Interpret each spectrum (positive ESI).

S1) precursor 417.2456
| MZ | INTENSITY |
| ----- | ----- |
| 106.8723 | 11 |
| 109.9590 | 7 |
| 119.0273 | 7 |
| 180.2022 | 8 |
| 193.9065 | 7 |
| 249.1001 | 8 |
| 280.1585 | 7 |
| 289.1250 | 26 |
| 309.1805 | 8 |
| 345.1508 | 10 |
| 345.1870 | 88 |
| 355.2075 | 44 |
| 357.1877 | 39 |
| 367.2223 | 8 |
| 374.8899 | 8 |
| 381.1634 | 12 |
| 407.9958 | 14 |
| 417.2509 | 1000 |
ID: Formula candidates: C25H37O3S+ 0.29. Eluted at 6.0 min.

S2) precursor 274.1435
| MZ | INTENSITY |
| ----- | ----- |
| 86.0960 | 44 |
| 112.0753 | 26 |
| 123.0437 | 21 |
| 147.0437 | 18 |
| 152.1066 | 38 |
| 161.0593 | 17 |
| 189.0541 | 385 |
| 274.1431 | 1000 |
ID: [M+H]+ of C16H19NO3; best candidate, uncertain: O=C(C=CC=Cc1ccc(O)c(O)c1)N1CCCCC1. Eluted at 6.0 min.
Candidates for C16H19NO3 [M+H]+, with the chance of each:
- O=C(C=CC=Cc1ccc(O)c(O)c1)N1CCCCC1 (65%)
- none of these (35%)
Peak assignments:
- 274.1431: C16H20NO3+ (precursor)
- 189.0541: C11H9O3+
- 161.0593: C10H9O2+
- 152.1066: C9H14NO+
- 147.0437: C9H7O2+
- 123.0437: C7H7O2+
- 112.0753: C6H10NO+
- 86.0960: C5H12N+

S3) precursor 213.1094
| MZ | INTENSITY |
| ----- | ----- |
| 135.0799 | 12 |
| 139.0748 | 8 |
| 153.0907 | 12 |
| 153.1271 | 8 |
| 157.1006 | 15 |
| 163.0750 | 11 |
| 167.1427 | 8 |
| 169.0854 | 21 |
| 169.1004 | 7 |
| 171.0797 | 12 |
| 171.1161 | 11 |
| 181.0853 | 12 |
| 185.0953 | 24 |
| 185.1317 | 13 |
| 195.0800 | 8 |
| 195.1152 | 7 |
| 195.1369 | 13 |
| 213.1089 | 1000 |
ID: The ion is C9H18NaO4+. This ion alone may not settle the call. Eluted at 6.2 min.

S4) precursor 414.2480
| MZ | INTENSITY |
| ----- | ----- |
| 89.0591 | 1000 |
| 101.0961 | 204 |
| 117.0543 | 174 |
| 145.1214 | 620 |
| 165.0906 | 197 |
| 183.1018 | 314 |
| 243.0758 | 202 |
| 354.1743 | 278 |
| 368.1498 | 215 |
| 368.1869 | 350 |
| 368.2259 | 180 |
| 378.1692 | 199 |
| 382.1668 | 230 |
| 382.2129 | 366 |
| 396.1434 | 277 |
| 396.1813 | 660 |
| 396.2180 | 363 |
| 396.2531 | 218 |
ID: Tentative composition C21H36NO7+. Eluted at 6.2 min.

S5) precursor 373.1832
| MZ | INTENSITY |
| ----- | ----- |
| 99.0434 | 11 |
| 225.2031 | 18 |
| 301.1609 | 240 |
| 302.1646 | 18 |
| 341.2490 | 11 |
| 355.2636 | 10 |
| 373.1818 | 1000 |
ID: Formula candidates: C22H29O3S+ 0.10. Eluted at 6.2 min.

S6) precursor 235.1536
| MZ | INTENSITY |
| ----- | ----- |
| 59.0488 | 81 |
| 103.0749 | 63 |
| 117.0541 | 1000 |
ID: [M+H]+ of C11H22O5; a weak lead is methyl 2-[2-(2-butoxyethoxy)ethoxy]acetate, CCCCOCCOCCOCC(=O)OC or something close to it. Eluted at 6.3 min.
Candidates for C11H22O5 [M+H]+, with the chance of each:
- methyl 2-[2-(2-butoxyethoxy)ethoxy]acetate, CCCCOCCOCCOCC(=O)OC (38%)
- none of these (62%)
Peak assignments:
- 117.0541: C5H9O3+
- 103.0749: C5H11O2+
- 59.0488: C3H7O+

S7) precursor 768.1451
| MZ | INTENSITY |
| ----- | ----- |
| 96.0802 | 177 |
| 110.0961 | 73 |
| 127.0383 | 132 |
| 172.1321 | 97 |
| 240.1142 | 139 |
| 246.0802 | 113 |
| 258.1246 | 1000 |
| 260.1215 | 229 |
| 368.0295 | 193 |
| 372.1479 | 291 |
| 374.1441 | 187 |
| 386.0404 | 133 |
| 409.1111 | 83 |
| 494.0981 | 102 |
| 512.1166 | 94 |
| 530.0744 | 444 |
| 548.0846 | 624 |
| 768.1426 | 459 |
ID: Small ions: 172.1321 C9H18NO2+, 127.0383 C6H7O3+, 110.0961 C7H12N+, 96.0802 C6H10N+. Eluted at 6.3 min.

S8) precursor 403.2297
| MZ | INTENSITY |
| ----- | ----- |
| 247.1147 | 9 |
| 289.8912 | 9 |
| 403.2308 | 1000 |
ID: Tentative composition C18H36NaO8+. A better scan would help confirm this. Eluted at 6.4 min.
Peak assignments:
- 403.2308: C18H36NaO8+ (precursor)
- 247.1147: C9H20NaO6+

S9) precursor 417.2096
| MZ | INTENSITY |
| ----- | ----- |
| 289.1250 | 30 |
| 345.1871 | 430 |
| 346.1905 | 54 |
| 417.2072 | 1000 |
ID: Ion C18H34NaO9+, likely [M+Na]+ of C18H34O9; structure open. This ion alone may not settle the call. Eluted at 6.4 min.
Peak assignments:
- 417.2072: C18H34NaO9+ (precursor)
- 345.1871: C15H30NaO7+
- 289.1250: C11H22NaO7+

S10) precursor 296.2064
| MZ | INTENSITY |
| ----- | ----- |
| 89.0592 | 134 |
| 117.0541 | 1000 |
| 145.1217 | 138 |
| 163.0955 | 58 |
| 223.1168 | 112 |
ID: [M+NH4]+ of C13H26O6; best candidate, uncertain: methyl 2-[2-[2-(2-butoxyethoxy)ethoxy]ethoxy]acetate, CCCCOCCOCCOCCOCC(=O)OC. Eluted at 6.4 min.
Candidates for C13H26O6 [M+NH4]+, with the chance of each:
- methyl 2-[2-[2-(2-butoxyethoxy)ethoxy]ethoxy]acetate, CCCCOCCOCCOCCOCC(=O)OC (65%)
- none of these (35%)
Peak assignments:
- 223.1168: C9H19O6+
- 163.0955: C7H15O4+
- 145.1217: C8H17O2+
- 117.0541: C5H9O3+
- 89.0592: C4H9O2+

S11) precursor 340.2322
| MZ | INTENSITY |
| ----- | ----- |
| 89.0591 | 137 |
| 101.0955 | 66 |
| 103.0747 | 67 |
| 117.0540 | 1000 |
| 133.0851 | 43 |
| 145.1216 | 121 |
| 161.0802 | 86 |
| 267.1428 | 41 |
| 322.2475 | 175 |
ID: Likely CCCCOCCOCCOCCOCCOCC(=O)OC (C15H30O7, [M+NH4]+). Eluted at 6.6 min.
Candidates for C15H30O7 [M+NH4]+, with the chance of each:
- CCCCOCCOCCOCCOCCOCC(=O)OC (73%)
- none of these (27%)
Peak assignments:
- 267.1428: C11H23O7+
- 161.0802: C7H13O4+
- 145.1216: C8H17O2+
- 133.0851: C6H13O3+
- 117.0540: C5H9O3+
- 103.0747: C5H11O2+
- 101.0955: C6H13O+
- 89.0591: C4H9O2+

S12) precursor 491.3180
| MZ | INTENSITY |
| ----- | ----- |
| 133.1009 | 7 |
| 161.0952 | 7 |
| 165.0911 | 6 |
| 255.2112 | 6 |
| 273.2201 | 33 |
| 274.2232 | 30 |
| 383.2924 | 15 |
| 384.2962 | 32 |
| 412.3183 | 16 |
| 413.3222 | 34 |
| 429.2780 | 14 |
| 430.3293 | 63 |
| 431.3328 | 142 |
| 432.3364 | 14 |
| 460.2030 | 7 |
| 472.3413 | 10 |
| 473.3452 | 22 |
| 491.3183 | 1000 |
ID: The ion is C23H48NaO9+. This ion alone may not settle the call. Eluted at 6.6 min.

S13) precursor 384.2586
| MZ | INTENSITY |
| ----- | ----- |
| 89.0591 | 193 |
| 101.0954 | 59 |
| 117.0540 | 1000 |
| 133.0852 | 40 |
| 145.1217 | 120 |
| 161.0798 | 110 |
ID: Formula candidates: C17H38NO8+ 0.63. If C17H38NO8+: fragment formulas: 161.0798 C7H13O4+, 145.1217 C8H17O2+, 133.0852 C6H13O3+, 117.0540 C5H9O3+, 101.0954 C6H13O+, 89.0591 C4H9O2+. Eluted at 6.6 min.

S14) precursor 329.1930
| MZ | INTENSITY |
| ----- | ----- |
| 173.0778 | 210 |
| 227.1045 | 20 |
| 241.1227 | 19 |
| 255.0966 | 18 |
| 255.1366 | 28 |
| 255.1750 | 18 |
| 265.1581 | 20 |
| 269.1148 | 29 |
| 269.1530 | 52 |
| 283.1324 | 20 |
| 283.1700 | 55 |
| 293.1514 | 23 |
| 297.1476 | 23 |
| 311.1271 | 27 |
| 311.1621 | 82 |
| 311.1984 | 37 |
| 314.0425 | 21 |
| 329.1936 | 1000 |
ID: Tentative composition C15H30NaO6+. A better scan would help confirm this. Eluted at 6.7 min.

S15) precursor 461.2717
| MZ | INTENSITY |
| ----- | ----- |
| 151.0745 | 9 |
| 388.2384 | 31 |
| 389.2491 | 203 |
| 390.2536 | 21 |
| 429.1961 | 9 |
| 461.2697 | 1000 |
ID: Tentative composition C21H42NaO9+. Eluted at 6.8 min.
Peak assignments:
- 461.2697: C21H42NaO9+ (precursor)
- 389.2491: C18H38NaO7+
- 151.0745: C9H11O2+

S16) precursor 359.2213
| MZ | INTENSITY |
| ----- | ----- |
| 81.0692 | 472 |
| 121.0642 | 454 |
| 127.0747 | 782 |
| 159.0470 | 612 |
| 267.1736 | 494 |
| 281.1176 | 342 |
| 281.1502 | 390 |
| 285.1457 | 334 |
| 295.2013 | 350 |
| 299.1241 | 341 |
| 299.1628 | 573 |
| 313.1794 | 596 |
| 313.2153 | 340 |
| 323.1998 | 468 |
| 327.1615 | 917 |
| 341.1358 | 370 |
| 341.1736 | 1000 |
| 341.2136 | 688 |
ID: Ion C22H31O4+, likely [M+H]+ of C22H30O4; structure open. Eluted at 6.8 min.
Peak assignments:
- 323.1998: C22H27O2+
- 313.2153: C21H29O2+
- 313.1794: C20H25O3+
- 299.1628: C19H23O3+
- 267.1736: C19H23O+
- 127.0747: C7H11O2+
- 121.0642: C8H9O+
- 81.0692: C6H9+

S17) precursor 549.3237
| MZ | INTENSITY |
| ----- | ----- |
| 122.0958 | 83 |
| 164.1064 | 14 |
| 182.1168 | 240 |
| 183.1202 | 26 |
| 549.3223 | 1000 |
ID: The ion is C25H50NaO11+. This ion alone may not settle the call. Eluted at 6.9 min.

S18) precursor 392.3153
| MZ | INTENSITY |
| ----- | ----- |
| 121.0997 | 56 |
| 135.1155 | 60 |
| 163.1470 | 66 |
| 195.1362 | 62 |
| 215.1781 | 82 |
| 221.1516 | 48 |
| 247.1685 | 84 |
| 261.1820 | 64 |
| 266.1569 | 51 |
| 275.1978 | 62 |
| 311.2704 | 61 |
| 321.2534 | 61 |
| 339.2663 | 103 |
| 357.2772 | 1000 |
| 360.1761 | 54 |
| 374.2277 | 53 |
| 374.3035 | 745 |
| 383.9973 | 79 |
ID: Ion C24H42NO3+, likely [M+H]+ of C24H41NO3; structure open. Class: Steroids and steroid derivatives. Eluted at 7.0 min.
Candidates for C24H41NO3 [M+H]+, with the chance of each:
- CC(CCC(=O)O)C1CCC2C3C(O)CC4CC(N)CCC4(C)C3CCC12C (11%)
- CC(CCC(=O)O)C1CCC2C3CCC4CC(N)CCC4(C)C3CC(O)C12C (8%)
- none of these (81%)
Peak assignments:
- 374.3035: C24H40NO2+
- 357.2772: C24H37O2+
- 339.2663: C24H35O+
- 247.1685: C16H23O2+
- 215.1781: C16H23+
- 195.1362: C12H19O2+
- 163.1470: C12H19+
- 135.1155: C10H15+
- 121.0997: C9H13+

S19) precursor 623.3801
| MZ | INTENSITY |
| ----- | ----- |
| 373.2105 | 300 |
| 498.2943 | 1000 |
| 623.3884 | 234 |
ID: Formula candidates: C35H51N4O6+ 0.09. Eluted at 7.0 min.

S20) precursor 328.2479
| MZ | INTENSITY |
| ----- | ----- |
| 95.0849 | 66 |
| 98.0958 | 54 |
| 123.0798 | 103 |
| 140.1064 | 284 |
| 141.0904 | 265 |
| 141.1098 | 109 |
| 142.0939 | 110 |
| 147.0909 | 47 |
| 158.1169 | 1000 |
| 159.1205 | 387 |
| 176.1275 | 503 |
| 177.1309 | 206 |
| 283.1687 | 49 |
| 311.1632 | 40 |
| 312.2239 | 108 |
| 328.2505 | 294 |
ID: [M+H]+ of C18H33NO4; a weak lead is CC(C)CC1NC(=O)CCCCCCCC(C)OC(=O)CC1O or something close to it. Eluted at 7.1 min.
Candidates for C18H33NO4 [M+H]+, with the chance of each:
- CC(C)CC1NC(=O)CCCCCCCC(C)OC(=O)CC1O (13%)
- none of these (87%)
Peak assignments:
- 328.2505: C18H34NO4+ (precursor)
- 176.1275: C8H18NO3+
- 158.1169: C8H16NO2+
- 141.0904: C8H13O2+
- 140.1064: C8H14NO+
- 123.0798: C8H11O+
- 98.0958: C6H12N+
- 95.0849: C7H11+

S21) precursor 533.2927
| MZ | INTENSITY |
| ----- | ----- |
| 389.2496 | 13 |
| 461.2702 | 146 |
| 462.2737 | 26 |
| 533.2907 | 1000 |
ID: Ion C24H46NaO11+, likely [M+Na]+ of C24H46O11; structure open. A better scan would help confirm this. Eluted at 7.1 min.
Peak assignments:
- 533.2907: C24H46NaO11+ (precursor)
- 461.2702: C21H42NaO9+
- 389.2496: C18H38NaO7+

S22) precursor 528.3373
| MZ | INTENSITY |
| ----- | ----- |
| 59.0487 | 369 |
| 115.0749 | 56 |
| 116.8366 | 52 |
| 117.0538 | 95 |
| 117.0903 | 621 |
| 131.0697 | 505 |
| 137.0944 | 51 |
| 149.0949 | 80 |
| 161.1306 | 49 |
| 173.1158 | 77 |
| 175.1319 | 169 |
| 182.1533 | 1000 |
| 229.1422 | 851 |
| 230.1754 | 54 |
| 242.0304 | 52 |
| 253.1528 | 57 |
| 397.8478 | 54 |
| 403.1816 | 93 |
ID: Tentative composition C24H50NO11+. A better scan would help confirm this. Eluted at 7.1 min.
Peak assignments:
- 229.1422: C12H21O4+
- 182.1533: C11H20NO+
- 175.1319: C9H19O3+
- 173.1158: C9H17O3+
- 149.0949: C10H13O+
- 131.0697: C6H11O3+
- 117.0903: C6H13O2+
- 117.0538: C5H9O3+
- 115.0749: C6H11O2+
- 59.0487: C3H7O+

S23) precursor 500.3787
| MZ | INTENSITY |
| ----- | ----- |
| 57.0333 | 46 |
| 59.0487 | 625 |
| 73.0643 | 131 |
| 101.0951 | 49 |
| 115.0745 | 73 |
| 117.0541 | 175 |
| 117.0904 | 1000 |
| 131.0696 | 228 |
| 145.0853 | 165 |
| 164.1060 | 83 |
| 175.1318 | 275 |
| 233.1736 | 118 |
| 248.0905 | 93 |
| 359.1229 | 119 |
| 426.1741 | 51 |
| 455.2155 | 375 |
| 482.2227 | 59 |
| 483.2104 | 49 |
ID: Likely PPG (8), CC(O)COC(C)COC(C)COC(C)COC(C)COC(C)COC(C)COC(C)CO (C24H50O9, [M+NH4]+). Class: Organooxygen compounds. Eluted at 7.1 min.
Candidates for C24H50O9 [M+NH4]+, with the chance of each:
- PPG (8), CC(O)COC(C)COC(C)COC(C)COC(C)COC(C)COC(C)COC(C)CO (84%)
- none of these (16%)
Peak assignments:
- 233.1736: C12H25O4+
- 175.1318: C9H19O3+
- 164.1060: C10H14NO+
- 145.0853: C7H13O3+
- 131.0696: C6H11O3+
- 117.0904: C6H13O2+
- 117.0541: C5H9O3+
- 115.0745: C6H11O2+
- 101.0951: C6H13O+
- 73.0643: C4H9O+
- 59.0487: C3H7O+
- 57.0333: C3H5O+

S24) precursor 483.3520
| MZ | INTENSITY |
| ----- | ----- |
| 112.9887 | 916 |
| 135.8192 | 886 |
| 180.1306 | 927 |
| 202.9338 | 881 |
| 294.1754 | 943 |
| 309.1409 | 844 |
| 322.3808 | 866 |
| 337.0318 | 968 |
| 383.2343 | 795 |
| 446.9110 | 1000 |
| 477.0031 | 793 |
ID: Tentative composition C24H51O9+. A better scan would help confirm this. Eluted at 7.1 min.

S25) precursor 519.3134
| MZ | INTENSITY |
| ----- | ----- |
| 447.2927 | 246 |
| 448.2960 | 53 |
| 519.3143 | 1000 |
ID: Tentative composition C24H48NaO10+. Eluted at 7.2 min.
Peak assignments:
- 519.3143: C24H48NaO10+ (precursor)
- 447.2927: C23H43O8+

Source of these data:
Source given for the study: environmental samples
Acquired on: LTQ Orbitrap Elite
Sample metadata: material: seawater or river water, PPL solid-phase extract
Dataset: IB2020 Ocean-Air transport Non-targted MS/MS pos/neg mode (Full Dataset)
